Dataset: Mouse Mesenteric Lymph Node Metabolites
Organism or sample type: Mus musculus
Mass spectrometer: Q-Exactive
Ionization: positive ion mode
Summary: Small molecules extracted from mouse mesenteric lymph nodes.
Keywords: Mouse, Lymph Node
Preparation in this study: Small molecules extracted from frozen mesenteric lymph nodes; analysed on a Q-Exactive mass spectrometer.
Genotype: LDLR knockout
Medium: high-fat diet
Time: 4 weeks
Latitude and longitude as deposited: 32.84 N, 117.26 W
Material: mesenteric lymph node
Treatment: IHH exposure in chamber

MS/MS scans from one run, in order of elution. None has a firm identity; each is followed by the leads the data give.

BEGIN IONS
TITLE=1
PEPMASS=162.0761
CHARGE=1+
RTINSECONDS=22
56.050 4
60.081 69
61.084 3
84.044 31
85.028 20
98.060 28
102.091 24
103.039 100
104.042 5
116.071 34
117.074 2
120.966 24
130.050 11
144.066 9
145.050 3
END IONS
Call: Precursor loses CH4O to 130.050, CH2O2 to 116.071, CH2O2 + H2O to 98.060. Peaks explained: 103.039 C4H7O3+, 60.081 C3H10N+. Tentatively Glutamic acid gamma methyl ester, COC(=O)CCC(N)C(=O)O (C6H11NO4, [M+H]+). Likely class: Carboxylic acids and derivatives.
Ranked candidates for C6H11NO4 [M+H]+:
- Glutamic acid gamma methyl ester, COC(=O)CCC(N)C(=O)O (66%)
- methyl glutamate, COC(=O)C(N)CCC(=O)O (3%)
- something else (31%)

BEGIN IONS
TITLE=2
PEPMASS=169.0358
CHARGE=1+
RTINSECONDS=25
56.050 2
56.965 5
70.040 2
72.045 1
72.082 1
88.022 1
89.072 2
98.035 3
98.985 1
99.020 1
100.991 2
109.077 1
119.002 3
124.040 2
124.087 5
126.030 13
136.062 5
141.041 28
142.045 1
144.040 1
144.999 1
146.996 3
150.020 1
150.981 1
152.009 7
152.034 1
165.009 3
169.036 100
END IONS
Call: Precursor loses NH3 to 152.009, CO to 141.041, HNCO to 126.030. Main product ions: 141.041 C4H5N4O2+, 126.030 C4H4N3O2+, 98.035 C3H4N3O+. [M+H]+ of C5H4N4O3, probably Uric acid, O=c1[nH]c(=O)c2[nH]c(O)nc2[nH]1. Likely class: Imidazopyrimidines.
Ranked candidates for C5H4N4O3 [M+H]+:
- Uric acid, O=c1[nH]c(=O)c2[nH]c(O)nc2[nH]1 (82%)
- something else (18%)

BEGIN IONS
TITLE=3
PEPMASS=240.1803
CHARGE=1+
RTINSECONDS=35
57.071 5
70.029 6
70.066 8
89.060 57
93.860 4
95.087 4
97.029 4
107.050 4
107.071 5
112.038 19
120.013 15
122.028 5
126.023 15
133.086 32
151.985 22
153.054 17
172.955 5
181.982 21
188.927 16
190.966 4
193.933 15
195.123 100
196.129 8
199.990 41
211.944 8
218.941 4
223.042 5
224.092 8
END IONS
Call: Precursor loses C2H7N to 195.123. Composition C10H26NO5+; not identified further. A better scan would help confirm this.

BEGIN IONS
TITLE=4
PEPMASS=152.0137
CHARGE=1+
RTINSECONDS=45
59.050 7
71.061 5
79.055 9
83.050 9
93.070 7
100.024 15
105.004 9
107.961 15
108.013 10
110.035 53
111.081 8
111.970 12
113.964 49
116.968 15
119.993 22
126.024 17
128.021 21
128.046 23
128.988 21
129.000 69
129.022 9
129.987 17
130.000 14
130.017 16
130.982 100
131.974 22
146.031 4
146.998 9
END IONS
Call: Formula: undetermined. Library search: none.

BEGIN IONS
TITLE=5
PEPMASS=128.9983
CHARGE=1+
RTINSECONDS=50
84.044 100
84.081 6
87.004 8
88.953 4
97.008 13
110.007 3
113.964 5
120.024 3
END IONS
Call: Formula: undetermined. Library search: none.

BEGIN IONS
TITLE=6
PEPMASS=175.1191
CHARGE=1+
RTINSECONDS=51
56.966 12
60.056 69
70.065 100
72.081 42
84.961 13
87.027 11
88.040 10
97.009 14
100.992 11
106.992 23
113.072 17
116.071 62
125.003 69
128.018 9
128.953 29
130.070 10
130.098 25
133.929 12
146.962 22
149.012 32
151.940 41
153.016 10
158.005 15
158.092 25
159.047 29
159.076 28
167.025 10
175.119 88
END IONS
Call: Precursor loses NH3 to 158.092, CH3NO to 130.098. Assigned ions: 158.092 C6H12N3O2+, 116.071 C5H10NO2+, 72.081 C4H10N+, 70.065 C4H8N+. Composition C6H15N4O2+; not identified further. May be an in-source fragment.

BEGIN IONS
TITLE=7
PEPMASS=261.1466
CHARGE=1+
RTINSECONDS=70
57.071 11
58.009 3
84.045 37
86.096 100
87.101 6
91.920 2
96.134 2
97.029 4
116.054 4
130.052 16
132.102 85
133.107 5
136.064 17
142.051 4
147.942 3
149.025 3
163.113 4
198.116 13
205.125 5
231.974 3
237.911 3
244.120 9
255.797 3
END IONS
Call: Peaks explained: 132.102 C6H14NO2+, 86.096 C5H12N+, 84.045 C4H6NO+. Tentatively gamma-Glutamylleucine, CC(C)CC(NC(=O)CCC(N)C(=O)O)C(=O)O or a related isomer (C11H20N2O5, [M+H]+). Likely class: Carboxylic acids and derivatives.
Ranked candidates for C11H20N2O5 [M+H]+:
- gamma-Glutamylleucine, CC(C)CC(NC(=O)CCC(N)C(=O)O)C(=O)O (56%)
- gamma-Glu-Ile, CCC(C)C(NC(=O)CCC(N)C(=O)O)C(=O)O (15%)
- 2-[[(4S)-4-amino-4-carboxybutanoyl]amino]hexanoic acid, CCCCC(NC(=O)CCC(N)C(=O)O)C(=O)O (8%)
- something else (21%)

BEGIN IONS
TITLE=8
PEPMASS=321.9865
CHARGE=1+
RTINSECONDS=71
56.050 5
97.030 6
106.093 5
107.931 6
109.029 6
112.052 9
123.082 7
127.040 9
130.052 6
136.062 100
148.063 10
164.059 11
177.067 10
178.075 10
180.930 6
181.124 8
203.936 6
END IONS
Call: By mass alone: 127.040 C6H7O3+, 109.029 C6H5O2+, 56.050 C3H6N+. Formula: undetermined. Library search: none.

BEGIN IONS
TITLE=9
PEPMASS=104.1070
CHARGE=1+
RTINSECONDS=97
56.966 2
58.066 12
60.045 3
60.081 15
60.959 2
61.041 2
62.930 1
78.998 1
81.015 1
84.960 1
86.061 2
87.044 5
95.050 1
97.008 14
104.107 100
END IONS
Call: Precursor loses C2H6O to 58.066. [M]+ of C5H14NO, probably Choline, C[N+](C)(C)CCO. Likely class: Organonitrogen compounds. A better scan would help confirm this.
Ranked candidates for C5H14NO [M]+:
- Choline, C[N+](C)(C)CCO (87%)
- something else (13%)

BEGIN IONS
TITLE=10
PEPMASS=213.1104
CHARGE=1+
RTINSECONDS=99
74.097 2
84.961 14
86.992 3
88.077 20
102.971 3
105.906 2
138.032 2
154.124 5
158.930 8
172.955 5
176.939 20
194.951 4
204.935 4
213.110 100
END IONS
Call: By mass alone: 88.077 C4H10NO+, 74.097 C4H12N+. Formula: undetermined. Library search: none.

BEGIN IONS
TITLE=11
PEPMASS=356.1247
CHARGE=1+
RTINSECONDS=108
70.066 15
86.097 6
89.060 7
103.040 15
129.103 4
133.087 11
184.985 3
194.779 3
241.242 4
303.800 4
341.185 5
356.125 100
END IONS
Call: By mass alone: 129.103 C6H13N2O+, 103.040 C4H7O3+, 89.060 C4H9O2+, 86.097 C5H12N+, 70.066 C4H8N+. Often a marker: 89.060 (polyethylene glycol unit), 86.097 (leucine or isoleucine immonium), 70.066 (proline immonium); isomers are possible. Formula candidates: C18H18N3O5+, score 0.39. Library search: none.

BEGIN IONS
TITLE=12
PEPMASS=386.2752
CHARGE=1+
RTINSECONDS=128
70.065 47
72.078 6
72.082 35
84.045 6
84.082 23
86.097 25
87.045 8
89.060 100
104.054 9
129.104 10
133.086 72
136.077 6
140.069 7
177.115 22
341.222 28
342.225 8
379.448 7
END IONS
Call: By mass alone: 89.060 C4H9O2+, 86.097 C5H12N+, 84.082 C5H10N+, 72.082 C4H10N+, 70.065 C4H8N+. Often a marker: 89.060 (polyethylene glycol unit), 86.097 (leucine or isoleucine immonium), 84.082 (lysine or pipecolate immonium); isomers are possible. Formula: undetermined. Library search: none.

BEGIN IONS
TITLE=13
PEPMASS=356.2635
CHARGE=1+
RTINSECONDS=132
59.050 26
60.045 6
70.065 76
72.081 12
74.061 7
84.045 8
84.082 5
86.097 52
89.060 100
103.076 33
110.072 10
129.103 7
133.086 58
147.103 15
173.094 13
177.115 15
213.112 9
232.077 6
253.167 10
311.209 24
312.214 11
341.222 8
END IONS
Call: Fragments: 133.086 C6H13O3+, 89.060 C4H9O2+. Best ion formula, uncertain: C16H38NO7+. Likely class: Organooxygen compounds.

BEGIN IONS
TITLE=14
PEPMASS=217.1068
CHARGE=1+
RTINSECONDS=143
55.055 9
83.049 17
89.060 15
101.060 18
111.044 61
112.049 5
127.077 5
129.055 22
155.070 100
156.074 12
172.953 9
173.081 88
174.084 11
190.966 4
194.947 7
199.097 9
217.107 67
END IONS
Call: Fragments: 173.081 C8H13O4+, 155.070 C8H11O3+, 129.055 C6H9O3+, 111.044 C6H7O2+, 101.060 C5H9O2+, 83.049 C5H7O+. Tentatively Lactone G (AA-DEG), O=C1CCCCC(=O)OCCOCCO1 (C10H16O5, [M+H]+).
Ranked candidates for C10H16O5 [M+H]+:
- Lactone G (AA-DEG), O=C1CCCCC(=O)OCCOCCO1 (63%)
- something else (37%)

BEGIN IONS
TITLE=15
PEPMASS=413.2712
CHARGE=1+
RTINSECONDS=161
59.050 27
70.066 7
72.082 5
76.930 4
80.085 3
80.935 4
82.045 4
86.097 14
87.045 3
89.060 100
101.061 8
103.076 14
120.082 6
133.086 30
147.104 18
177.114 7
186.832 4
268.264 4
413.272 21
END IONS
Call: By mass alone: 103.076 C5H11O2+, 101.061 C5H9O2+, 89.060 C4H9O2+, 86.097 C5H12N+, 59.050 C3H7O+. Often a marker: 89.060 (polyethylene glycol unit); isomers are possible. Formula: undetermined. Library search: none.
